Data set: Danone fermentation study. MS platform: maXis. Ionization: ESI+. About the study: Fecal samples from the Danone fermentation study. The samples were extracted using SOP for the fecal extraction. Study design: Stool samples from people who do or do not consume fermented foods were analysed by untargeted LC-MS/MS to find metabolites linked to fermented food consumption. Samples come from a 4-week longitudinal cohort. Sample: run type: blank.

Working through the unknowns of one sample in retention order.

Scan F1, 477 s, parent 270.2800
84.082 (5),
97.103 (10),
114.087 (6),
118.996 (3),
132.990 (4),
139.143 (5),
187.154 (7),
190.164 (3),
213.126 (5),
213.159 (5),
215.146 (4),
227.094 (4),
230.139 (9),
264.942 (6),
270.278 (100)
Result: Best ion formula, uncertain: C17H36NO+. A better scan would help confirm this.

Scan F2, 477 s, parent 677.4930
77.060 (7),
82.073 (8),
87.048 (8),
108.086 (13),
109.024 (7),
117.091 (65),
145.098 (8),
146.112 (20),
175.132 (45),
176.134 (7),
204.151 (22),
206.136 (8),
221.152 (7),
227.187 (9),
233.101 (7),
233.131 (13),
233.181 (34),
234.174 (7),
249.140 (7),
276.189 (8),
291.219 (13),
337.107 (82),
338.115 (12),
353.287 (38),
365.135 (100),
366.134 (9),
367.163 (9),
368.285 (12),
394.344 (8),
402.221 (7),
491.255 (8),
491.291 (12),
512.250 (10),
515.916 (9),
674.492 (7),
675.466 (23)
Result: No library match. No formula scored well. By mass alone: 77.060 C3H9O2+.

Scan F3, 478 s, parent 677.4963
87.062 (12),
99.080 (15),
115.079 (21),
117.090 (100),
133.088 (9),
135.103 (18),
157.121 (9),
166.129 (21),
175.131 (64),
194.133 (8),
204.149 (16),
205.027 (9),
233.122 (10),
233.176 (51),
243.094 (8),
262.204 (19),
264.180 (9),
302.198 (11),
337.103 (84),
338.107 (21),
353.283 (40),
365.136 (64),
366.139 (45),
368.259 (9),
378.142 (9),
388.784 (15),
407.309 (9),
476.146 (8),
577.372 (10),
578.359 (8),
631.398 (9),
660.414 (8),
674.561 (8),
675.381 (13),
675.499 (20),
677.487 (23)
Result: Best ion formula, uncertain: C40H69O8+. A better scan would help confirm this.

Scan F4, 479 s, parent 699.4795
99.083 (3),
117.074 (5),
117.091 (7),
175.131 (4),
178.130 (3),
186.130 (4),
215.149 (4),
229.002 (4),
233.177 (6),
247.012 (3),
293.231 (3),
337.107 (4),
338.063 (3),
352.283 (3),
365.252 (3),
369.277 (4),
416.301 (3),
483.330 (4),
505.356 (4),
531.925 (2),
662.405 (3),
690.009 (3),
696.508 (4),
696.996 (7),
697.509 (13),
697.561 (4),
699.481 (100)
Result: Best ion formula, uncertain: C40H68NaO8+. This ion alone may not settle the call.

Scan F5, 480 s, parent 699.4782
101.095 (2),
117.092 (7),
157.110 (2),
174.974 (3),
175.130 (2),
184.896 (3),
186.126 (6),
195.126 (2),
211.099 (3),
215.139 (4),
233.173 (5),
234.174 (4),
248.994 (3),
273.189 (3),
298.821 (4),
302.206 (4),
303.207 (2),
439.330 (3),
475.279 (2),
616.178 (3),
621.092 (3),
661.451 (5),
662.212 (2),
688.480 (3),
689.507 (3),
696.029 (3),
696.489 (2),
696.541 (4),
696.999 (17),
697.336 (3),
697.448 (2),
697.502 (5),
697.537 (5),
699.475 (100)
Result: Best ion formula, uncertain: C40H68NaO8+. This ion alone may not settle the call.

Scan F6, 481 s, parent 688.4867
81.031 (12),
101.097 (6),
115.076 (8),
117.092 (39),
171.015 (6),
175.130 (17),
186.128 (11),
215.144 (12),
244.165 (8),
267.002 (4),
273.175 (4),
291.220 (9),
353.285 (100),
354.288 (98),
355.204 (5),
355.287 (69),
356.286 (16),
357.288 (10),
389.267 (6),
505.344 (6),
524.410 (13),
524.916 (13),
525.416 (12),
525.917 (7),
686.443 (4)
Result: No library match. No formula scored well. By mass alone: 117.092 C6H13O2+, 115.076 C6H11O2+, 101.097 C6H13O+.

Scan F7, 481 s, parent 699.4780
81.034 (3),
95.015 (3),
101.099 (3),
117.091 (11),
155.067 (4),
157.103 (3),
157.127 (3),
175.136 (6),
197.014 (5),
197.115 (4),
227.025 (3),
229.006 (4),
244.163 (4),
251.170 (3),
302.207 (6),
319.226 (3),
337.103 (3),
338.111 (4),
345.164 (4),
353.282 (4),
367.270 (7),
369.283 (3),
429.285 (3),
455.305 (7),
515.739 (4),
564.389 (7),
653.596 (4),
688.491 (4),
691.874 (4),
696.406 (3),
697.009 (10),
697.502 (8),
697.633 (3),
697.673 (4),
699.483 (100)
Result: Best ion formula, uncertain: C40H68NaO8+. This ion alone may not settle the call.

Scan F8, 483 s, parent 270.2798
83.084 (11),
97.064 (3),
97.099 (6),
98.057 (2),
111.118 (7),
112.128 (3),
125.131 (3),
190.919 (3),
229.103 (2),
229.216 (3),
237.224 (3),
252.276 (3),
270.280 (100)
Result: Best ion formula, uncertain: C17H36NO+. A better scan would help confirm this.

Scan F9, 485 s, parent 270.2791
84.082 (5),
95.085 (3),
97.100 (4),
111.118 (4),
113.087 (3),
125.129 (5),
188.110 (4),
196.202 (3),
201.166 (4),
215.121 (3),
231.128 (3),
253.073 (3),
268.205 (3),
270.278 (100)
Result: Best ion formula, uncertain: C17H36NO+. A better scan would help confirm this.

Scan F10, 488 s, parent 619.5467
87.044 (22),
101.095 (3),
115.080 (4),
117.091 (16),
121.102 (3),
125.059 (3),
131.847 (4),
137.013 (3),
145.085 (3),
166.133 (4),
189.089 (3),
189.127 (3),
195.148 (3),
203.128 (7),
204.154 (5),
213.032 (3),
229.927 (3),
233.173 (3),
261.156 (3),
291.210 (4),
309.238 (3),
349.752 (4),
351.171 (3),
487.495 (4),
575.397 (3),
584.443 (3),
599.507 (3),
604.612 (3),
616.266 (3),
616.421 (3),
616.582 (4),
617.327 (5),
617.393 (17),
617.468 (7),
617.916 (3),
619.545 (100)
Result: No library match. No formula scored well. By mass alone: 166.133 C9H16N3+, 121.102 C9H13+, 117.091 C6H13O2+, 87.044 C4H7O2+.

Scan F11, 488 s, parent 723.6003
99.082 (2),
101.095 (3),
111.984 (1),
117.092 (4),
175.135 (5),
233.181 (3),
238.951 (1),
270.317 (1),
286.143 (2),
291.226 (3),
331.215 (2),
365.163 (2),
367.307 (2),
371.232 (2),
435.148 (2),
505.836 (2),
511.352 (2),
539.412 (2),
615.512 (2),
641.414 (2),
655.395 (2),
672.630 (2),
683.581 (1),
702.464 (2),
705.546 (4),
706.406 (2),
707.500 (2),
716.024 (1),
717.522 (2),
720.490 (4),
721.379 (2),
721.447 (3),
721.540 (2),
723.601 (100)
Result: Best ion formula, uncertain: C44H80N2NaO4+. This ion alone may not settle the call.

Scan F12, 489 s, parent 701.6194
117.074 (7),
117.090 (25) <C6H13O2+>,
118.077 (5),
131.087 (12),
145.100 (7),
175.131 (8),
215.179 (6) <C16H23+>,
216.974 (5),
232.996 (5),
242.283 (7) <C16H36N+>,
286.215 (5) <C19H28NO+>,
325.285 (5) <C19H37N2O2+>,
353.176 (6),
355.068 (7),
355.300 (9) <C25H39O+>,
384.326 (100) <C26H42NO+>,
385.325 (26),
388.260 (5),
401.354 (41) <C26H45N2O+>,
402.346 (9),
512.170 (5),
621.445 (5),
665.598 (31) <C44H77N2O2+>,
666.604 (22) <C44H78N2O2+•>,
667.612 (6),
668.612 (8),
683.603 (38),
684.616 (14) <C44H80N2O3+•>,
698.485 (8),
698.575 (5),
698.973 (10),
699.375 (5),
699.429 (7),
699.490 (12),
699.985 (19),
701.616 (23) <C44H81N2O4+ (precursor)>
Result: C44H81N2O4+; most likely C44H80N2O4 as [M+H]+. No structure assigned. Estimated probability 0.75.
Possible structures for C44H80N2O4 [M+H]+ (probability): 0.20 CCCCCCC(O)CCCCCCCCCCC(=O)NCc1cccc(CNC(=O)CCCCCCCCCCC(O)CCCCCC)c1 | 0.05 1-N,3-N-bis(12-hydroxyoctadecyl)benzene-1,3-dicarboxamide, CCCCCCC(O)CCCCCCCCCCCNC(=O)c1cccc(C(=O)NCCCCCCCCCCCC(O)CCCCCC)c1 | 0.04 CCCCCCCCCCCCCCCC(O)CC(=O)NCc1cccc(CNC(=O)CC(O)CCCCCCCCCCCCCCC)c1 | 0.71 none of these

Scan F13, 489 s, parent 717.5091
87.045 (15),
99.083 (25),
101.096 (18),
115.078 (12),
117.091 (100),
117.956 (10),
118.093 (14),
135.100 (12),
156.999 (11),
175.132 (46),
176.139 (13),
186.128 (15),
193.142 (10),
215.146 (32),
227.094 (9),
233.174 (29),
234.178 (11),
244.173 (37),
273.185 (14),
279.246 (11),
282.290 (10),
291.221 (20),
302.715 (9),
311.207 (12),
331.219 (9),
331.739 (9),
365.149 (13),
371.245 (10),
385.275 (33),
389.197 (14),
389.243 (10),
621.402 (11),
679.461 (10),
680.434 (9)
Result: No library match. No formula scored well. By mass alone: 117.091 C6H13O2+, 101.096 C6H13O+.

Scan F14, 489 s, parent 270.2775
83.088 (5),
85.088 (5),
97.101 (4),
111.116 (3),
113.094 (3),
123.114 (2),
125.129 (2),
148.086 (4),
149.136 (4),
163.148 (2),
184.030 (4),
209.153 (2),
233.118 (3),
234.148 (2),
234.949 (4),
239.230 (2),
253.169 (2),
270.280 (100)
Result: Best ion formula, uncertain: C17H36NO+. A better scan would help confirm this.

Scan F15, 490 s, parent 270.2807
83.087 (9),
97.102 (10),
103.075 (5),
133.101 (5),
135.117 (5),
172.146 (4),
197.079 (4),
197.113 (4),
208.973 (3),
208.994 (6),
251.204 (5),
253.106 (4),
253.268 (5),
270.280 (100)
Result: The ion is C17H36NO+. A better scan would help confirm this.

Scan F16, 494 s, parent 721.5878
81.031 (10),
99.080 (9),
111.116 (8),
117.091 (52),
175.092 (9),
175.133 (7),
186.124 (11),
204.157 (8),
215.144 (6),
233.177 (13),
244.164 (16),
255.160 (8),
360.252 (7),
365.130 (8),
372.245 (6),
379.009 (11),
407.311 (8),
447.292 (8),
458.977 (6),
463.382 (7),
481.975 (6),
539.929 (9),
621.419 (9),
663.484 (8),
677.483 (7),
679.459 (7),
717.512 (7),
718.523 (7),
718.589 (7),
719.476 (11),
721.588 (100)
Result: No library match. No formula scored well. By mass alone: 117.091 C6H13O2+, 111.116 C8H15+.
